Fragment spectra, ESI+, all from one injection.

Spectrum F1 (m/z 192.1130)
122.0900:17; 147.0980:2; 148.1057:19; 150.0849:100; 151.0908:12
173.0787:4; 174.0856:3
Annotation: Tentative composition C10H14N3O+. The call may need more than this one scan. Some main peaks are unassigned, so the spectrum may be mixed. tR 264 s.

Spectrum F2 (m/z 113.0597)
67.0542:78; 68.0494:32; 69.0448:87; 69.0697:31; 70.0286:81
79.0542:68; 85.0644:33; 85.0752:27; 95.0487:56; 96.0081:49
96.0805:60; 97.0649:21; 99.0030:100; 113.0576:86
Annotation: Ion C6H9O2+, likely [M+H]+ of C6H8O2; structure open. tR 264 s.

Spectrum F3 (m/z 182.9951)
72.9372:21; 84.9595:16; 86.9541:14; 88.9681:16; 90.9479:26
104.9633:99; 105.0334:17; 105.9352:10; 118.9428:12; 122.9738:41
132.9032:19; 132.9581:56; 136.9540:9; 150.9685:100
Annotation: Reads as inorganic or metal-containing ion. Estimated probability 0.80. tR 264 s.

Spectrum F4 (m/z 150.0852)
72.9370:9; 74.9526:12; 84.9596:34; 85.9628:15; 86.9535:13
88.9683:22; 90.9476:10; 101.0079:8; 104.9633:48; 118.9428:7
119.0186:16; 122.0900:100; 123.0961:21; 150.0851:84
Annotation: Reads as inorganic or metal-containing ion. A better scan would help confirm this. Estimated probability 0.78. tR 266 s.

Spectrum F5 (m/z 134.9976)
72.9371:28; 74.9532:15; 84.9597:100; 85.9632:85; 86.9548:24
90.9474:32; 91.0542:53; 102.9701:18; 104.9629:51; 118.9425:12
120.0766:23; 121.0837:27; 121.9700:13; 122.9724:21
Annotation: Reads as inorganic or metal-containing ion. Estimated probability 0.80. tR 267 s.

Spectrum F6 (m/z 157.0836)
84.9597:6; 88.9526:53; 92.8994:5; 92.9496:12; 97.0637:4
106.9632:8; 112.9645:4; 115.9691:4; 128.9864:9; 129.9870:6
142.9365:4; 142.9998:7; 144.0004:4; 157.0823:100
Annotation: Reads as inorganic or metal-containing ion. A better scan would help confirm this. Estimated probability 0.78. tR 266 s.

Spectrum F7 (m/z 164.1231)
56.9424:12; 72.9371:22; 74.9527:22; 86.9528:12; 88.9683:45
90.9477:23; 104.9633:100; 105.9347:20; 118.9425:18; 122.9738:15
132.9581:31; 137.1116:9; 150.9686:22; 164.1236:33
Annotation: Reads as inorganic or metal-containing ion. Estimated probability 0.80. tR 266 s.

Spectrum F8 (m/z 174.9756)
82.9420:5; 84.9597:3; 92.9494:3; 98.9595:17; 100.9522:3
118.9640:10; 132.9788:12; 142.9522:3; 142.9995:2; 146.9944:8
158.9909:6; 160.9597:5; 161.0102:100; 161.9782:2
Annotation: Reads as inorganic or metal-containing ion. Estimated probability 0.80. tR 268 s.

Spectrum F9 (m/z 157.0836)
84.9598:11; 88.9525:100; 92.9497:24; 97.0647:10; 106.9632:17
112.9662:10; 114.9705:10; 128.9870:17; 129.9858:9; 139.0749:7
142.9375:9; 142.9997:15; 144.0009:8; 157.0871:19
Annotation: Reads as inorganic or metal-containing ion. A better scan would help confirm this. Estimated probability 0.78. tR 263 s.

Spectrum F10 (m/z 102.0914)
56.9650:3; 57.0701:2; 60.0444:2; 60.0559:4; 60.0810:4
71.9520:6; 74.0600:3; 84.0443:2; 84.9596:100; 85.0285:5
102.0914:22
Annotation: Tentative composition C5H12NO+. Possibly formed in the source. Some main peaks are unassigned, so the spectrum may be mixed. tR 262 s.

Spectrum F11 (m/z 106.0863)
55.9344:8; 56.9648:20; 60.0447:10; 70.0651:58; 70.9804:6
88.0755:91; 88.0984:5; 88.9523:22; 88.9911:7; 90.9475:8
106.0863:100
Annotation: Tentatively Diethanolamine, OCCNCCO (C4H11NO2, [M+H]+). A better scan would help confirm this. Estimated probability 0.63. tR 269 s.
Annotated peaks: 60.0447: C2H6NO+ | 70.0651: C4H8N+ | 88.0755: C4H10NO+ | 106.0863: C4H12NO2+ precursor
Ranked candidates for C4H11NO2 [M+H]+: 0.63 Diethanolamine, OCCNCCO | 0.03 2-(ethylamino)ethane-1,1-diol, CCNCC(O)O | 0.34 none of these

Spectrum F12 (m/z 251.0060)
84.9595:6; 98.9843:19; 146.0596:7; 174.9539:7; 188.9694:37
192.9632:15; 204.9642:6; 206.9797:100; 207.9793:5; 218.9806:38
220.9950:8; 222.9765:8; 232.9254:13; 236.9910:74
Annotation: Reads as inorganic or metal-containing ion. Estimated probability 0.80. tR 268 s.

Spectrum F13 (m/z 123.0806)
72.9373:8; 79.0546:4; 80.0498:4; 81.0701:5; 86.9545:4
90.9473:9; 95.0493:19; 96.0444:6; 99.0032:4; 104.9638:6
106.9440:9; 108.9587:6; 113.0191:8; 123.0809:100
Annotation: Ion C8H11O+, likely [M+H]+ of C8H10O; structure open. tR 269 s.

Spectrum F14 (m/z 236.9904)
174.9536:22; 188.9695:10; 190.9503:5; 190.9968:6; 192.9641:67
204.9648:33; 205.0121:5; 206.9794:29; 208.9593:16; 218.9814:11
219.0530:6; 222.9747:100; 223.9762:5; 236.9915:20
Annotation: Reads as inorganic or metal-containing ion. Estimated probability 0.80. tR 267 s.

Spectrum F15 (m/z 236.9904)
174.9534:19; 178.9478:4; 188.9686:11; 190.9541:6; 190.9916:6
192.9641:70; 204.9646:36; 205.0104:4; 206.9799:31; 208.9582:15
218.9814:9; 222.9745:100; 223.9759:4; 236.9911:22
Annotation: Reads as inorganic or metal-containing ion. Estimated probability 0.80. tR 262 s.

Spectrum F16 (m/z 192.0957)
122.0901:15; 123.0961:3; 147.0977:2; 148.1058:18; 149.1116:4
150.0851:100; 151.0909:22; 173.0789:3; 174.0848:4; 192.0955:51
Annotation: Neutral losses: C2H2O to 150.0851, CO2 to 148.1058. tR 262 s.

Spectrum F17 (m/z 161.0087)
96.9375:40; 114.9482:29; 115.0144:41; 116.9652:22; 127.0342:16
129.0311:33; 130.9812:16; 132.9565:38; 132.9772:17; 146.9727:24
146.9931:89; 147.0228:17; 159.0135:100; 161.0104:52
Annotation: Neutral losses: C2H4 to 132.9772. tR 269 s.

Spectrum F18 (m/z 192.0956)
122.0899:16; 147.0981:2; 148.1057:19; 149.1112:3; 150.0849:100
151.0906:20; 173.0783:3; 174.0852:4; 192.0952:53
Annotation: Neutral losses: C2H2O to 150.0849, CO2 to 148.1057. tR 266 s.

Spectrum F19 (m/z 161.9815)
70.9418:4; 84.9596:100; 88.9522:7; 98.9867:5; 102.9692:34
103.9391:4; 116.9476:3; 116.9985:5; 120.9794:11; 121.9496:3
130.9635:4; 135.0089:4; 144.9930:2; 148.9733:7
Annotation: Reads as inorganic or metal-containing ion. Estimated probability 0.80. tR 269 s.

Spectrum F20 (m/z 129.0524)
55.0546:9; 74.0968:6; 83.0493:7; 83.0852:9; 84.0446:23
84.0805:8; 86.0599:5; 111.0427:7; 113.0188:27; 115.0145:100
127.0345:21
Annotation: Probably not a sample metabolite as such: magnesium adduct ion, MgC6H10Na+. Estimated probability 0.62. tR 269 s.

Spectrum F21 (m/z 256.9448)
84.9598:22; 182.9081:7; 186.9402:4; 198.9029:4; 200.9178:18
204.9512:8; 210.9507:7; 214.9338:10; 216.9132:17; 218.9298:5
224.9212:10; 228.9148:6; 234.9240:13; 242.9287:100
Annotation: Reads as inorganic or metal-containing ion. Estimated probability 0.80. tR 268 s.

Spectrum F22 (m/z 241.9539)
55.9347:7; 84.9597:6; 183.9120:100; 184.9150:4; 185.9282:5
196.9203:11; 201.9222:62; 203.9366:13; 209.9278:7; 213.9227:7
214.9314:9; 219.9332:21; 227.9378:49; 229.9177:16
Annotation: Reads as inorganic or metal-containing ion. Estimated probability 0.80. tR 268 s.

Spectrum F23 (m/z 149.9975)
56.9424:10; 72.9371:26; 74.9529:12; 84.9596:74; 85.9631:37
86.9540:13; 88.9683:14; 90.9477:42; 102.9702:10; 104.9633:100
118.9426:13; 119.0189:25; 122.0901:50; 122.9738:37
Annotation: Reads as inorganic or metal-containing ion. Estimated probability 0.80. tR 268 s.

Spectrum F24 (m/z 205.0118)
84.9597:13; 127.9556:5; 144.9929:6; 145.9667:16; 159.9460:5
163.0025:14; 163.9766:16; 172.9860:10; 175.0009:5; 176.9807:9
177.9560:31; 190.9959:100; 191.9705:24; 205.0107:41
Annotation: Reads as inorganic or metal-containing ion. Estimated probability 0.80. tR 263 s.

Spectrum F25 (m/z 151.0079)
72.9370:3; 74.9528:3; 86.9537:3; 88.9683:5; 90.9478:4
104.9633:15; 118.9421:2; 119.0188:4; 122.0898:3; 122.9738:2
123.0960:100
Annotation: Reads as inorganic or metal-containing ion. Estimated probability 0.80. tR 264 s.

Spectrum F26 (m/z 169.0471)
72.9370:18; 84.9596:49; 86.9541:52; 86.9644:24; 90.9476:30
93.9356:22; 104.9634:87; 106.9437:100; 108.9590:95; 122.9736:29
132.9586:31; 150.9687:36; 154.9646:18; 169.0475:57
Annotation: Reads as inorganic or metal-containing ion. Estimated probability 0.80. tR 265 s.

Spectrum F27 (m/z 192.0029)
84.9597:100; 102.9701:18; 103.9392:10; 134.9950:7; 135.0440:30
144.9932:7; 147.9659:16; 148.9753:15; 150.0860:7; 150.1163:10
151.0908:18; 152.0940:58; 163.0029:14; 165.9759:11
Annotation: Reads as inorganic or metal-containing ion. Estimated probability 0.80. tR 268 s.

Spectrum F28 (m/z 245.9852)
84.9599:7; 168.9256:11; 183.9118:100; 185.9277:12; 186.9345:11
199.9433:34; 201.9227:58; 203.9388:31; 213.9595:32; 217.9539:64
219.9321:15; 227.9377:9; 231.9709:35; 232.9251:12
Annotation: Reads as inorganic or metal-containing ion. Estimated probability 0.80. tR 268 s.

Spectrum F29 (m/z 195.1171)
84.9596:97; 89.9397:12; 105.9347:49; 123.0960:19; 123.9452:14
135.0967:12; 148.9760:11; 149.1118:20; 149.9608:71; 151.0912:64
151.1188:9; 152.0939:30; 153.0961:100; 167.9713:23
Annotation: Reads as inorganic or metal-containing ion. Estimated probability 0.80. tR 264 s.

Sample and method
Sample origin: Mus musculus
Mass spectrometer: Q Exactive HF
Material: pancreatic islets
Study: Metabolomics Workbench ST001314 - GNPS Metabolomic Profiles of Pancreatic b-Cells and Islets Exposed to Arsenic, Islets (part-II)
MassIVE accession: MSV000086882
